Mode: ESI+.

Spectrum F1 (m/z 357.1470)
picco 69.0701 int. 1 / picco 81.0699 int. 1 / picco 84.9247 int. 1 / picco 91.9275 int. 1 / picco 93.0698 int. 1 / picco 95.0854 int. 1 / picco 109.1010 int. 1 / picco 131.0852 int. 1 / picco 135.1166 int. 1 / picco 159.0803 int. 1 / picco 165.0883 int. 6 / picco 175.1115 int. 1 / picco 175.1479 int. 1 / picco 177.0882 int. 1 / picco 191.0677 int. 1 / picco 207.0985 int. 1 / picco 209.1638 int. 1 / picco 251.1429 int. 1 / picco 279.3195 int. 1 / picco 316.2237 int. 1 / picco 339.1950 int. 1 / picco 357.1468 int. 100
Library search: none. No confident formula. By mass alone: 135.1166 C10H15+, 131.0852 C10H11+, 109.1010 C8H13+, 95.0854 C7H11+, 93.0698 C7H9+, 81.0699 C6H9+, 69.0701 C5H9+. Eluted at 534 s.

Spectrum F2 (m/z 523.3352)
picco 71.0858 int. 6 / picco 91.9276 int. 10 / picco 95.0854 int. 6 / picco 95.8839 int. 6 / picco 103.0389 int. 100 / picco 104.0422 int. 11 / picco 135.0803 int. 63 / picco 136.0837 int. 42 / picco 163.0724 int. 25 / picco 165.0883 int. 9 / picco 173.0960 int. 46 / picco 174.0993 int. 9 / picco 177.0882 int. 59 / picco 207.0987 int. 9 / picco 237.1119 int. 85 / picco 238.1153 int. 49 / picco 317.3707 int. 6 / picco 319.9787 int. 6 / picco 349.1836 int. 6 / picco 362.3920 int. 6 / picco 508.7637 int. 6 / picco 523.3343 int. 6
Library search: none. No confident formula. By mass alone: 103.0389 C4H7O3+, 95.0854 C7H11+, 71.0858 C5H11+. Eluted at 536 s.

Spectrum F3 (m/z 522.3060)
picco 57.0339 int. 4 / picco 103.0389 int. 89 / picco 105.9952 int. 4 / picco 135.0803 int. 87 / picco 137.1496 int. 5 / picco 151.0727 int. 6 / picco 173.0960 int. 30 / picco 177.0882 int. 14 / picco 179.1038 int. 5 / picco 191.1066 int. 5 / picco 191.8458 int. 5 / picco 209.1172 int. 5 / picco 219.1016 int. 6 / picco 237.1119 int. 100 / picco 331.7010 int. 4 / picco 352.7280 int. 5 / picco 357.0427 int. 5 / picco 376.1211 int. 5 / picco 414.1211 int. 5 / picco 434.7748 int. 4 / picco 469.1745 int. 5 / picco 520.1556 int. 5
C28H44NO8+; most likely C28H40O8 as [M+NH4]+. No structure assigned. Confidence 0.78. Eluted at 537 s.
Fragment ions: 57.0339: C3H5O+; 103.0389: C4H7O3+; 135.0803: C9H11O+; 173.0960: C12H13O+; 191.1066: C12H15O2+; 209.1172: C12H17O3+; 219.1016: C13H15O3+; 237.1119: C13H17O4+

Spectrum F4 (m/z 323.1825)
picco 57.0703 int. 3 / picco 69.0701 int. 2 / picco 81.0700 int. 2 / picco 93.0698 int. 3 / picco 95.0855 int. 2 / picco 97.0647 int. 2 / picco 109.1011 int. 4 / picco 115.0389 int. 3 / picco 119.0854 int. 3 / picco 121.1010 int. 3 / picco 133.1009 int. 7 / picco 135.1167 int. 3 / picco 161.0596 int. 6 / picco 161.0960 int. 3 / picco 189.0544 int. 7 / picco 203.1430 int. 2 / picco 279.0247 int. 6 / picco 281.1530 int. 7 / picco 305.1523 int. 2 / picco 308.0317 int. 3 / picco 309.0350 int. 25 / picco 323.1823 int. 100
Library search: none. No confident formula. By mass alone: 135.1167 C10H15+, 133.1009 C10H13+, 121.1010 C9H13+, 119.0854 C9H11+, 115.0389 C5H7O3+, 109.1011 C8H13+, 95.0855 C7H11+, 93.0698 C7H9+, 81.0700 C6H9+, 69.0701 C5H9+, 57.0703 C4H9+. Eluted at 541 s.

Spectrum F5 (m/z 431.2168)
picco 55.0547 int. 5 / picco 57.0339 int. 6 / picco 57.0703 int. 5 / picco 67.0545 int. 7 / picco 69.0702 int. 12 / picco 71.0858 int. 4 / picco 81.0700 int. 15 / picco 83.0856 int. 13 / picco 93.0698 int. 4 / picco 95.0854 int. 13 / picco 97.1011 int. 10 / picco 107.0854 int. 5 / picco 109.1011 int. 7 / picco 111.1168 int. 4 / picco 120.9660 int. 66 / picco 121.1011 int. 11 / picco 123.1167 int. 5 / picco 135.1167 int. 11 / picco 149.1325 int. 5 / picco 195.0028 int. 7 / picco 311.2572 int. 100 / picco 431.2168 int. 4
C19H37NaO7P+; most likely C19H37O7P as [M+Na]+. No structure assigned. Confidence 0.99. Eluted at 542 s.
Fragment ions: 55.0547: C4H7+; 57.0339: C3H5O+; 57.0703: C4H9+; 67.0545: C5H7+; 69.0702: C5H9+; 81.0700: C6H9+; 83.0856: C6H11+; 93.0698: C7H9+; 95.0854: C7H11+; 97.1011: C7H13+; 107.0854: C8H11+; 109.1011: C8H13+; 111.1168: C8H15+; 121.1011: C9H13+; 123.1167: C9H15+; 135.1167: C10H15+; 149.1325: C11H17+; 195.0028: C3H9NaO6P+; 311.2572: C17H36NaO3+; 431.2168: precursor

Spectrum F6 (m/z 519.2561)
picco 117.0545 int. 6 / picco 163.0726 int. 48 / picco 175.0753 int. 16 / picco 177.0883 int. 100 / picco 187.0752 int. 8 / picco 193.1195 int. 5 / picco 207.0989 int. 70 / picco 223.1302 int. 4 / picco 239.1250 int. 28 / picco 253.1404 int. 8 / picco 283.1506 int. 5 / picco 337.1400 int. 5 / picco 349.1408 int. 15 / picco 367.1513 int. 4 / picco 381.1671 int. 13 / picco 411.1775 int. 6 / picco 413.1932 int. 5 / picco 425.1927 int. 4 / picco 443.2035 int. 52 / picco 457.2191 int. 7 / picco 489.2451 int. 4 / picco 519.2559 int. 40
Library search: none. Formula candidates: C26H40NaO9+, score 0.12. By mass alone: 117.0545 C5H9O3+. Eluted at 543 s.

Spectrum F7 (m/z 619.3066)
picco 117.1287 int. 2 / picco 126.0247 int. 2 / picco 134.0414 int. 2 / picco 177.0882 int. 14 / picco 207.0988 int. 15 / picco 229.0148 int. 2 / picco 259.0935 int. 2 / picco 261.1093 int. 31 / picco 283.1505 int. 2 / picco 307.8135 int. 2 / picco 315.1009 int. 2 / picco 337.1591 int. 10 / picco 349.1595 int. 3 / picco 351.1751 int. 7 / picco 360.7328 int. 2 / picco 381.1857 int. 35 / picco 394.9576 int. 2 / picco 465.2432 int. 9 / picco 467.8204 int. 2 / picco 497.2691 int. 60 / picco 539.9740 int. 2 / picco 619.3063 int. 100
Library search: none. Formula candidates: C31H48NaO11+, score 0.10. Eluted at 547 s.

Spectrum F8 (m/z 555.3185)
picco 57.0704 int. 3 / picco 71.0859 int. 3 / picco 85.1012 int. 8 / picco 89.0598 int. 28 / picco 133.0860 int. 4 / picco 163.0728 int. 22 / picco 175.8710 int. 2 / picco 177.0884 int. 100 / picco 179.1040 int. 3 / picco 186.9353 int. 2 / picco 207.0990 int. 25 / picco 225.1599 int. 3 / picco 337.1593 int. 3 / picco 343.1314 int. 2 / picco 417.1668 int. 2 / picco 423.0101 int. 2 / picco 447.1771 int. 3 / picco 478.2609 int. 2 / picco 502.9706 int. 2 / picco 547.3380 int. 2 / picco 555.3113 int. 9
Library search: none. No confident formula. By mass alone: 89.0598 C4H9O2+, 85.1012 C6H13+. Eluted at 551 s.

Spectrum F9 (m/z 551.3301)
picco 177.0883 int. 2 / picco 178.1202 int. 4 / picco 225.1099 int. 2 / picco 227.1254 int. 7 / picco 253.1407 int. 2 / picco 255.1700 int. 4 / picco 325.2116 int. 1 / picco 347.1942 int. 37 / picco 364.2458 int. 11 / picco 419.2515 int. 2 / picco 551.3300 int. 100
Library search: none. Formula candidates: C27H48N2NaO8+, score 0.11. Eluted at 552 s.

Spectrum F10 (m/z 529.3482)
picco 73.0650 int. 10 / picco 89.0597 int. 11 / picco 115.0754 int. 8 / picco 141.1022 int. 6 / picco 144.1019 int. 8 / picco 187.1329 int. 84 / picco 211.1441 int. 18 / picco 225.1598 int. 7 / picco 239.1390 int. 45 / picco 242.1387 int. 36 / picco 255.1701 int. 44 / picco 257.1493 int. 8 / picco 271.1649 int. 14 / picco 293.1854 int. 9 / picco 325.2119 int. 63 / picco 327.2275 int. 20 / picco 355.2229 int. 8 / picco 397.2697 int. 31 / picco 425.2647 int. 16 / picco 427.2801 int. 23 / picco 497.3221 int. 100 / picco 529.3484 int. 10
Tentative composition C27H49N2O8+. Confidence 0.65. Eluted at 553 s.
Fragment ions: 73.0650: C4H9O+; 115.0754: C6H11O2+; 141.1022: C7H13N2O+; 144.1019: C7H14NO2+; 187.1329: C10H19O3+; 211.1441: C11H19N2O2+; 225.1598: C12H21N2O2+; 239.1390: C12H19N2O3+; 242.1387: C12H20NO4+; 255.1701: C13H23N2O3+; 257.1493: C12H21N2O4+; 271.1649: C13H23N2O4+; 293.1854: C16H25N2O3+; 325.2119: C17H29N2O4+; 327.2275: C17H31N2O4+; 355.2229: C18H31N2O5+; 397.2697: C21H37N2O5+; 425.2647: C22H37N2O6+; 427.2801: C22H39N2O6+; 497.3221: C26H45N2O7+; 529.3484: precursor

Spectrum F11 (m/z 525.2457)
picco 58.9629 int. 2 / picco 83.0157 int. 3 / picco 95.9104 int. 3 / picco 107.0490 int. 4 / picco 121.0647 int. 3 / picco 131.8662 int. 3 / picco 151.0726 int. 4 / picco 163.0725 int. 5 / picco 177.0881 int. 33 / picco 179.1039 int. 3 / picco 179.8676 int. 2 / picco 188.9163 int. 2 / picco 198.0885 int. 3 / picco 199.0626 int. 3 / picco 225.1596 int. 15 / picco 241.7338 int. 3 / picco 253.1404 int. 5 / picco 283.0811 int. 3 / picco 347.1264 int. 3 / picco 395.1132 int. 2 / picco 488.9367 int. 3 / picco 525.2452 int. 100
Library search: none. Formula candidates: C28H38NaO8+, score 0.11. Eluted at 556 s.

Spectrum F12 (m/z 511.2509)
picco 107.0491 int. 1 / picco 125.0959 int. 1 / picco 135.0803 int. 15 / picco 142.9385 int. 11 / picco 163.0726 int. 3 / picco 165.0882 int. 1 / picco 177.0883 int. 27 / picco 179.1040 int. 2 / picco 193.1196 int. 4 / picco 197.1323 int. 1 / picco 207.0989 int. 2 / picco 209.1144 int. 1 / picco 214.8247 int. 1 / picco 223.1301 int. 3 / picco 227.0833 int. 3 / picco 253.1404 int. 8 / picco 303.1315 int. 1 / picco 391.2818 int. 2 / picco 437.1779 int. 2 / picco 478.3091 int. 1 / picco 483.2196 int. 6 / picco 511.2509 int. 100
Tentative composition C24H40NaO10+. Confidence 0.51. Eluted at 559 s.
Fragment ions: 135.0803: C9H11O+; 163.0726: C8H12NaO2+; 179.1040: C9H16NaO2+; 193.1196: C10H18NaO2+; 223.1301: C11H20NaO3+; 253.1404: C12H22NaO4+; 437.1779: C20H30NaO9+; 483.2196: C22H36NaO10+; 511.2509: precursor

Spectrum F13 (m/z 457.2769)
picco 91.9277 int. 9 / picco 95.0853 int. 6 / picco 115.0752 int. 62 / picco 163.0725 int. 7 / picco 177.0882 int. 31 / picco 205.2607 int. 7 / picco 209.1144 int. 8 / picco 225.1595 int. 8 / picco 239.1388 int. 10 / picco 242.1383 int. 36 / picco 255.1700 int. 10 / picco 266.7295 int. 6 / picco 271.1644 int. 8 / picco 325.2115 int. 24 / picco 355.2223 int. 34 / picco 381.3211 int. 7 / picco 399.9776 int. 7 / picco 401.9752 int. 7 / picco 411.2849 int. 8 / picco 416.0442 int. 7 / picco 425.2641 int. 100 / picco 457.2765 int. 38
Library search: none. No confident formula. By mass alone: 95.0853 C7H11+. Eluted at 561 s.

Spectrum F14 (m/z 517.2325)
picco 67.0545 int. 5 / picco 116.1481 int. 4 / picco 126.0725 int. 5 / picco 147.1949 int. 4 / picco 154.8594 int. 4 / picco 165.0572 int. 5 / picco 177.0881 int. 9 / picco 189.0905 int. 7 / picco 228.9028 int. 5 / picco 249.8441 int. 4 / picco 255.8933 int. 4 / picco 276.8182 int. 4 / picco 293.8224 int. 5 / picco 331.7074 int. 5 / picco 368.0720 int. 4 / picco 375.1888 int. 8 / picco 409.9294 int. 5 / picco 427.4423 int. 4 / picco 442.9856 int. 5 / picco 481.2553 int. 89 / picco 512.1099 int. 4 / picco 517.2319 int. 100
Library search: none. No confident formula. Losses from the precursor: HCl to 481.2553. By mass alone: 67.0545 C5H7+. Eluted at 563 s.

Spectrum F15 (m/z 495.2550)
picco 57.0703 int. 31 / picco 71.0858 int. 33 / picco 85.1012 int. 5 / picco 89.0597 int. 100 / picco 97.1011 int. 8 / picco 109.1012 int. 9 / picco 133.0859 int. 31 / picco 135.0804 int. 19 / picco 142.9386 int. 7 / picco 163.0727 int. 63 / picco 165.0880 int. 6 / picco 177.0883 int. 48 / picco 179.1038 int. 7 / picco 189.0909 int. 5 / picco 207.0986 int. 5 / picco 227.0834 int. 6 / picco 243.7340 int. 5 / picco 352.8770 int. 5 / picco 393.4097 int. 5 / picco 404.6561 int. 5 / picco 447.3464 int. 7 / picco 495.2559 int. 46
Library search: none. Formula candidates: C24H40NaO9+, score 0.12. By mass alone: 109.1012 C8H13+, 97.1011 C7H13+, 89.0597 C4H9O2+, 85.1012 C6H13+, 71.0858 C5H11+, 57.0703 C4H9+. Eluted at 564 s.

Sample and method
Species: Methanobacterium
Acquired on: Q-Exactive
Study design: Untargeted LC-MS/MS natural product screening of a methane-producing archaeon (Methanobacterium). Wild type, a 15N-labelled wild type and a knockout strain were each run in duplicate.
Method: Q-Exactive, MS2 high resolution
Treatment: unlabelled
Study: Methanobacter - Natural Product screen
